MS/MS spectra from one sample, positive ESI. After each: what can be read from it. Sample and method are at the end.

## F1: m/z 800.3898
111.0804/68.3 = C7H11O+
122.0267/9.6 = C3H8NO2S+
123.0801/12.5 = C8H11O+
139.0755/13.0 = C8H11O2+
165.0910/13.0 = C10H13O2+
265.1587/10.0 = C19H21O+
369.2061/13.2 = C23H29O4+
387.2181/21.9
481.2980/46.0 = C27H45O5S+
499.3055/100.0 = C30H43O6+
Best ion formula, uncertain: C39H62NO14S+. (p = 0.53). Observed at 2.9 min.

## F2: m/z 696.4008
85.0285/24.7 = C4H5O2+
111.0804/38.0 = C7H11O+
113.0596/26.5 = C6H9O2+
123.0802/27.1 = C8H11O+
139.0748/25.1 = C8H11O2+
145.1016/23.0 = C11H13+
189.1272/27.4 = C13H17O+
463.2844/23.4
481.2943/100.0
499.3067/78.5 = C30H43O6+
The ion is C36H58NO12+. Likely class: Steroids and steroid derivatives. (p = 1.00). Observed at 3.2 min.

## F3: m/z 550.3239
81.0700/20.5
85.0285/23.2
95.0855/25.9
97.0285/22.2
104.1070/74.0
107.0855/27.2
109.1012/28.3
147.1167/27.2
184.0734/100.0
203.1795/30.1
By mass alone: 147.1167 C11H15+, 109.1012 C8H13+, 107.0855 C8H11+, 104.1070 C5H14NO+, 97.0285 C5H5O2+, 95.0855 C7H11+, 85.0285 C4H5O2+, 81.0700 C6H9+. No confident formula. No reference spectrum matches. Observed at 3.3 min.

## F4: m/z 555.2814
180.1065/2.8
317.0876/3.2 = C13H17O9+
333.0796/23.8 = C11H18NaO10+
335.0946/69.7 = C11H20NaO10+
555.2787/100.0 = C26H44NaO11+ (precursor)
C26H44NaO11+; most likely C26H44O11 as [M+Na]+. No structure assigned. A better scan would help confirm this. (p = 0.80). Observed at 3.1 min.

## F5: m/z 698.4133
81.0700/68.5 = C6H9+
135.0804/28.5 = C9H11O+
141.0909/35.5 = C8H13O2+
147.1169/48.5 = C11H15+
149.0964/36.4 = C10H13O+
175.1118/27.9 = C12H15O+
189.1273/72.9 = C13H17O+
385.2390/38.0 = C24H33O4+
465.3002/100.0
483.3098/72.9
C36H60NO12+; most likely C36H56O12 as [M+NH4]+. No structure assigned. Likely class: Steroids and steroid derivatives. (p = 0.98). Observed at 2.9 min.
Possible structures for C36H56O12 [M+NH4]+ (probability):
CC(=CC1CC(C)(O)C2C(CC3(C)C4C(O)C=C5C(CC(OC6OC(CO)C(O)C(O)C6O)C(O)C5(C)C)C4(C)C(=O)CC23C)O1)CO (0.07)
CC(C)(O)C=CC(O)C(C)(O)C1C(O)CC2(C)C3CC=C4C(CC(OC5OC(CO)C(O)C(O)C5O)C(=O)C4(C)C)C3(C)C(=O)CC12C (in silico) (0.06)
something else (0.87)

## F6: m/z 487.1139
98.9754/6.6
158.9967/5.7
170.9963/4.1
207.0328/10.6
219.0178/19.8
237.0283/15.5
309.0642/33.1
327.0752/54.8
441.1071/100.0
Reads as metal adduct ion. (p = 0.55). Observed at 1.8 min.

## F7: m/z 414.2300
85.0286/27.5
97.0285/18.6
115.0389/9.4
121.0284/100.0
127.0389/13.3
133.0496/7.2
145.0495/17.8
By mass alone: 115.0389 C5H7O3+, 97.0285 C5H5O2+, 85.0286 C4H5O2+. Tentative formulas, best first: C24H32NO5+ (score 0.35, explains 93%). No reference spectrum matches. Observed at 2.4 min.

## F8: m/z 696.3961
95.0491/43.9 = C6H7O+
111.0804/66.4 = C7H11O+
113.0597/33.3 = C6H9O2+
123.0803/36.6 = C8H11O+
135.0804/59.2 = C9H11O+
139.0753/39.2 = C8H11O2+
175.1118/32.8 = C12H15O+
463.2844/58.8
481.2950/100.0
499.3052/54.0 = C30H43O6+
C36H58NO12+; most likely C36H54O12 as [M+NH4]+. No structure assigned. (p = 0.99). Observed at 2.9 min.
Possible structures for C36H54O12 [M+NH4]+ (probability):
arvenin III, CC(C)(O)C=CC(=O)C(C)(O)C1C(O)CC2(C)C3CC=C4C(CC(OC5OC(CO)C(O)C(O)C5O)C(=O)C4(C)C)C3(C)C(=O)CC12C (0.12)
something else (0.88)

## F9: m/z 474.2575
85.0287/100.0 = C4H5O2+
89.0598/13.8 = C4H9O2+
97.0285/40.2 = C5H5O2+
107.0703/14.4 = C4H11O3+
115.0392/17.7 = C5H7O3+
127.0391/40.5 = C6H7O3+
133.0495/11.6 = C5H9O4+
145.0495/67.4 = C6H9O4+
163.0601/16.5 = C6H11O5+
163.1330/52.1 = C8H19O3+
C19H40NO12+; most likely C19H36O12 as [M+NH4]+. No structure assigned. A better scan would help confirm this. (p = 0.88). Observed at 2.2 min.

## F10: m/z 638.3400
111.0804/32.0 = C7H11O+
122.0271/7.9 = C3H8NO2S+
139.0755/8.0 = C8H11O2+
165.0908/10.0 = C10H13O2+
341.2096/9.9 = C22H29O3+
369.2047/9.7 = C23H29O4+
387.2161/24.2 = C23H31O5+
481.2937/37.0 = C30H41O5+
499.3060/100.0 = C30H43O6+
638.3324/8.2 = C33H52NO9S+ (precursor)
Best ion formula, uncertain: C33H52NO9S+. (p = 0.76). Observed at 3.1 min.

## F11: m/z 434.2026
103.0542/8.4 = C8H7+
131.0492/100.0 = C9H7O+
137.0598/13.5 = C8H9O2+
148.0519/9.4
151.0755/10.2 = C9H11O2+
163.0755/93.6 = C10H11O2+
166.0626/19.6 = C9H10O3+•
181.0860/41.7 = C10H13O3+
237.1124/17.8 = C13H17O4+
255.1227/54.8 = C13H19O5+
[M+NH4]+ of C19H28O10; a weak lead is COc1cc(C=CCO)ccc1OC(CO)COC1OC(CO)C(O)C(O)C1O or something close to it. (p = 0.52). Observed at 1.8 min.
Possible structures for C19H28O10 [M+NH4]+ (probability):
COc1cc(C=CCO)ccc1OC(CO)COC1OC(CO)C(O)C(O)C1O (0.28)
COc1cc(C=CCOC(CO)COC2OC(CO)C(O)C(O)C2O)ccc1O (0.13)
something else (0.59)

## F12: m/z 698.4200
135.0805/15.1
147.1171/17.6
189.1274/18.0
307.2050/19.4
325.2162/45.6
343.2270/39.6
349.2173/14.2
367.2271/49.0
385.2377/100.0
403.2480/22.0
By mass alone: 147.1171 C11H15+, 135.0805 C9H11O+. Tentative formulas, best first: C40H61NO7P+ (score 0.09, explains 100%). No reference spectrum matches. Observed at 3.0 min.

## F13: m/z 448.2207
85.0285/14.9 = C4H5O2+
97.0283/15.7 = C5H5O2+
107.0493/84.4 = C7H7O+
145.0282/8.5 = C9H5O2+
177.0548/100.0 = C10H9O3+
182.0965/9.1 = C13H12N+
193.0501/9.6 = C10H9O4+
195.0657/54.0 = C10H11O4+
269.1016/40.7 = C13H17O6+
316.1460/13.3
C20H34NO10+; most likely C20H30O10 as [M+NH4]+. No structure assigned. A better scan would help confirm this. (p = 0.86). Observed at 1.9 min.
Possible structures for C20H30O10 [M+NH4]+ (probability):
OCC1OC(OCC2OC(OCCCc3ccccc3)C(O)C(O)C2O)C(O)C1O (0.10)
something else (0.90)

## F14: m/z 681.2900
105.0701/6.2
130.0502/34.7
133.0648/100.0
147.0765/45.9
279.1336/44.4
By mass alone: 147.0765 C5H11N2O3+, 130.0502 C5H8NO3+, 105.0701 C8H9+. No confident formula. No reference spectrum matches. Observed at 1.6 min.

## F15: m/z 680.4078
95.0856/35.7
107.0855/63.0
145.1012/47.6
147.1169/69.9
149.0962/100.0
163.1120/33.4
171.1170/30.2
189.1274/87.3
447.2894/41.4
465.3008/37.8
By mass alone: 171.1170 C13H15+, 163.1120 C11H15O+, 149.0962 C10H13O+, 147.1169 C11H15+, 145.1012 C11H13+, 107.0855 C8H11+, 95.0856 C7H11+. Tentative formulas, best first: C40H59NO6P+ (score 0.10, explains 100%). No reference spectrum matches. Observed at 3.3 min.

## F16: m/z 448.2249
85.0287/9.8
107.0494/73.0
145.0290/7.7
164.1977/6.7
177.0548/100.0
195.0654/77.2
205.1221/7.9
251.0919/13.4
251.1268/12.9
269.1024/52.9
By mass alone: 107.0494 C7H7O+, 85.0287 C4H5O2+. No confident formula. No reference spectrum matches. Observed at 1.9 min.

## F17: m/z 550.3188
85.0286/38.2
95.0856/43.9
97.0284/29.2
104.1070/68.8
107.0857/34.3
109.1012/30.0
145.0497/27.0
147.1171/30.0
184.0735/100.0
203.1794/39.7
By mass alone: 147.1171 C11H15+, 109.1012 C8H13+, 107.0857 C8H11+, 104.1070 C5H14NO+, 97.0284 C5H5O2+, 95.0856 C7H11+, 85.0286 C4H5O2+. Tentative formulas, best first: C33H44NO6+ (score 0.22, explains 100%). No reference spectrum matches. Observed at 3.3 min.

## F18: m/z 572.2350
137.0596/100.0 = C8H9O2+
140.0683/21.9
161.9714/5.2
245.0768/6.1
327.1215/10.3
345.1334/25.2 = C19H21O6+
C26H38NO13+; most likely C26H34O13 as [M+NH4]+. No structure assigned. A better scan would help confirm this. (p = 0.93). Observed at 1.7 min.

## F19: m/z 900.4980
85.0649/27.0 = C5H9O+
109.1010/17.9 = C8H13+
161.1325/16.1 = C12H17+
179.1429/26.5 = C12H19O+
221.1539/47.9 = C14H21O2+
337.2518/17.0 = C24H33O+
355.2630/61.5 = C24H35O2+
373.2741/100.0 = C24H37O3+
419.3325/15.0 = C30H43O+
437.3423/17.7 = C30H45O2+
C45H74NO17+; most likely C45H70O17 as [M+NH4]+. No structure assigned. (p = 0.85). Observed at 3.3 min.

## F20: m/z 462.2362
107.0492/100.0 = C7H7O+
151.0753/5.2 = C9H11O2+
191.1432/5.4 = C13H19O+
197.0798/5.0
219.1376/7.6 = C14H19O2+
229.1225/5.9 = C15H17O2+
237.1487/8.4 = C14H21O3+
247.1331/16.6 = C15H19O3+
265.1436/24.9 = C15H21O4+
283.1537/13.8 = C15H23O5+
C21H36NO10+; most likely C21H32O10 as [M+NH4]+. No structure assigned. A better scan would help confirm this. (p = 0.86). Observed at 2.2 min.

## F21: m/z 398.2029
85.0286/100.0 = C4H5O2+
97.0285/71.1 = C5H5O2+
115.0390/39.6 = C5H7O3+
127.0390/58.7 = C6H7O3+
133.0495/43.6 = C5H9O4+
145.0496/77.7 = C6H9O4+
163.0603/21.1 = C6H11O5+
241.0704/14.5
259.0814/18.7
295.1025/12.1 = C11H19O9+
[M+NH4]+ of C16H28O10; a weak lead is C=C(C)CCOC1OC(COC2OCC(O)C(O)C2O)C(O)C(O)C1O or something close to it. (p = 0.52). Observed at 1.8 min.
Possible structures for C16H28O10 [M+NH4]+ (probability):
C=C(C)CCOC1OC(COC2OCC(O)C(O)C2O)C(O)C(O)C1O (0.08)
C=C(C)CCOC1OC(COC2OC(CO)C(O)C2O)C(O)C(O)C1O (0.05)
CCC=CCOC1OC(COC2OCC(O)C(O)C2O)C(O)C(O)C1O (0.05)
something else (0.82)

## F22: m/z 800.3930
111.0804/66.1 = C7H11O+
122.0269/12.6 = C3H8NO2S+
123.0802/16.6 = C8H11O+
139.0754/25.2 = C8H11O2+
165.0910/20.7 = C10H13O2+
369.2063/24.5 = C23H29O4+
387.2155/20.5
481.2961/40.6
499.3051/100.0 = C30H43O6+
638.3351/12.9 = C33H52NO9S+
C39H62NO14S+; most likely C39H61NO14S as [M+H]+. No structure assigned. Likely class: Steroids and steroid derivatives. (p = 0.75). Observed at 2.7 min.
Possible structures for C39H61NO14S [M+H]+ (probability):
CC1(C)C(=O)C(OC2OC(CO)C(O)C(O)C2O)CC2C1=CCC1C2(C)C(=O)CC2(C)C(C(C)(O)C(=O)CC(SCC(N)C(=O)O)C(C)(C)O)C(O)CC12C (in silico) (0.14)
something else (0.86)

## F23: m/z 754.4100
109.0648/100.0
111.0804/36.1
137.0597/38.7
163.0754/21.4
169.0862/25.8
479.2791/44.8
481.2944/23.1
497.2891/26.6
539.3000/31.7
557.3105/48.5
By mass alone: 111.0804 C7H11O+, 109.0648 C7H9O+. Tentative formulas, best first: C49H56NO6+ (score 0.16, explains 94%). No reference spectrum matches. Observed at 3.3 min.

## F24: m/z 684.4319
83.0492/29.1 = C5H7O+
95.0854/13.2 = C7H11+
173.1328/23.9 = C13H17+
179.1434/22.7 = C12H19O+
219.1377/32.0 = C14H19O2+
237.1480/33.6 = C14H21O3+
335.2365/22.4 = C24H31O+
353.2484/73.3 = C24H33O2+
371.2586/58.9 = C24H35O3+
389.2690/100.0 = C24H37O4+
C36H62NO11+; most likely C36H58O11 as [M+NH4]+. No structure assigned. (p = 0.86). Observed at 2.7 min.

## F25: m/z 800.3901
111.0805/71.1 = C7H11O+
122.0270/13.8 = C3H8NO2S+
123.0804/16.6 = C8H11O+
139.0753/25.4 = C8H11O2+
165.0910/20.3 = C10H13O2+
369.2063/29.8 = C23H29O4+
387.2166/22.6 = C23H31O5+
481.2951/45.2 = C30H41O5+
499.3055/100.0 = C30H43O6+
638.3358/13.9 = C33H52NO9S+
C39H62NO14S+; most likely C39H61NO14S as [M+H]+. No structure assigned. Likely class: Steroids and steroid derivatives. (p = 0.76). Observed at 2.7 min.
Possible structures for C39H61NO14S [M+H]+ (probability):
CC1(C)C(=O)C(OC2OC(CO)C(O)C(O)C2O)CC2C1=CCC1C2(C)C(=O)CC2(C)C(C(C)(O)C(=O)CC(SCC(N)C(=O)O)C(C)(C)O)C(O)CC12C (in silico) (0.14)
something else (0.86)

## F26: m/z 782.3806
111.0806/100.0 = C7H11O+
123.0802/11.8 = C8H11O+
139.0754/26.2 = C8H11O2+
187.1123/8.8 = C13H15O+
189.1275/26.7 = C13H17O+
369.2060/10.4 = C23H29O4+
463.2839/11.5 = C30H39O4+
481.2937/39.3 = C30H41O5+
499.3055/23.9 = C30H43O6+
661.3594/46.5
Best ion formula, uncertain: C39H60NO13S+. A better scan would help confirm this. (p = 0.78). Observed at 2.8 min.

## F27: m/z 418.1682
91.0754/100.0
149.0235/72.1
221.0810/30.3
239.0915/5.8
Tentative formulas, best first: C22H28NO5S+ (score 0.77, explains 100%). Top candidate: [M+H]+ of C22H27NO5S. Assuming C22H28NO5S+: assigned ions: 239.0915 C12H15O5+, 221.0810 C12H13O4+, 149.0235 C8H5O3+, 91.0754 C4H11O2+. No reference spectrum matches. Observed at 2.4 min.

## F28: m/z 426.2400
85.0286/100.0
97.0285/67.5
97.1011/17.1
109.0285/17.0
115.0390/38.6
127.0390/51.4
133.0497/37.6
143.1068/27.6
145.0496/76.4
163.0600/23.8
Tentative formulas, best first: C22H37NO5P+ (score 0.67, explains 83%); C24H32N3O4+ (score 0.23, explains 78%). Top candidate: [M+H]+ of C22H36NO5P. Assuming C22H37NO5P+: peaks explained: 143.1068 C8H15O2+, 109.0285 C6H5O2+, 97.1011 C7H13+, 97.0285 C5H5O2+, 85.0286 C4H5O2+. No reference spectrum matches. Observed at 2.3 min.

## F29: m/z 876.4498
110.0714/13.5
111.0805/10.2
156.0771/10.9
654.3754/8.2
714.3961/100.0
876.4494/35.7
Mass differences fit C6H10O5 to 714.3961. By mass alone: 111.0805 C7H11O+. No confident formula. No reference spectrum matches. Observed at 2.7 min.

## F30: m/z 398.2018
85.0286/100.0 = C4H5O2+
97.0285/72.2 = C5H5O2+
115.0390/38.3 = C5H7O3+
127.0390/52.8 = C6H7O3+
133.0496/43.7 = C5H9O4+
145.0495/69.9 = C6H9O4+
163.0603/19.7 = C6H11O5+
241.0705/14.7
259.0812/23.0
295.1017/16.2 = C11H19O9+
[M+NH4]+ of C16H28O10; a weak lead is C=C(C)CCOC1OC(COC2OCC(O)C(O)C2O)C(O)C(O)C1O or something close to it. (p = 0.52). Observed at 1.6 min.
Possible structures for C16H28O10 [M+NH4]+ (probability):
C=C(C)CCOC1OC(COC2OCC(O)C(O)C2O)C(O)C(O)C1O (0.08)
C=C(C)CCOC1OC(COC2OC(CO)C(O)C2O)C(O)C(O)C1O (0.05)
CCC=CCOC1OC(COC2OCC(O)C(O)C2O)C(O)C(O)C1O (0.05)
something else (0.82)

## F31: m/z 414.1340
76.0218/30.6 = C2H6NS+
107.0492/62.4 = C7H7O+
116.0164/7.6 = C4H6NOS+
130.0500/7.0 = C5H8NO3+
144.0114/9.8 = C5H6NO2S+
162.0221/48.6 = C5H8NO3S+
179.0486/100.0
182.0636/5.6 = C9H12NOS+
233.0592/17.3
308.0908/19.5 = C10H18N3O6S+
[M+H]+ of C17H23N3O7S; a weak lead is S-(4-Hydroxybenzyl)glutathione, NC(CCC(=O)NC(CSCc1ccc(O)cc1)C(=O)NCC(=O)O)C(=O)O or something close to it. (p = 0.65). Observed at 1.6 min.
Possible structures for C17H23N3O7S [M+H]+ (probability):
S-(4-Hydroxybenzyl)glutathione, NC(CCC(=O)NC(CSCc1ccc(O)cc1)C(=O)NCC(=O)O)C(=O)O (0.17)
NC(CCC(=O)NC(CSCc1ccccc1O)C(=O)NCC(=O)O)C(=O)O (0.03)
something else (0.80)

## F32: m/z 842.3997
111.0805/100.0 = C7H11O+
123.0802/17.0 = C8H11O+
139.0756/24.1 = C8H11O2+
165.0914/16.4 = C10H13O2+
189.1281/22.5 = C13H17O+
369.2072/22.9 = C23H29O4+
387.2170/18.0 = C23H31O5+
481.2950/51.1 = C30H41O5+
499.3055/80.2 = C30H43O6+
661.3580/46.4
Best ion formula, uncertain: C41H64NO15S+. (p = 0.69). Observed at 3.1 min.

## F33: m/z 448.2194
86.0968/11.3
90.9189/10.8
107.0493/100.0 = C7H7O+
181.0639/23.7 = C13H9O+
C20H34NO10+; most likely C20H30O10 as [M+NH4]+. No structure assigned. A better scan would help confirm this. (p = 0.89). Observed at 1.7 min.
Possible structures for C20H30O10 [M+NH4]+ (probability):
OCC1OC(OCC2OC(OCCCc3ccccc3)C(O)C(O)C2O)C(O)C1O (0.10)
something else (0.90)

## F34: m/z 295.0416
88.0217/100.0 = C3H6NS+
88.0394/13.2 = C3H6NO2+
122.0093/78.5
128.0343/9.6 = C5H6NO3+
156.0292/19.0 = C6H6NO4+
174.0398/40.5
Best ion formula, uncertain: C9H15N2O5S2+. Another ion of the same compound would help confirm this. (p = 0.72). Observed at 1.9 min.

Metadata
Organism: Cucumis melo
MS platform: q-exactive
Material: root
Treatment: untreated seeds (control)
Time: 45 days plant
Dataset: Bacterized plants 2 - control and 3610
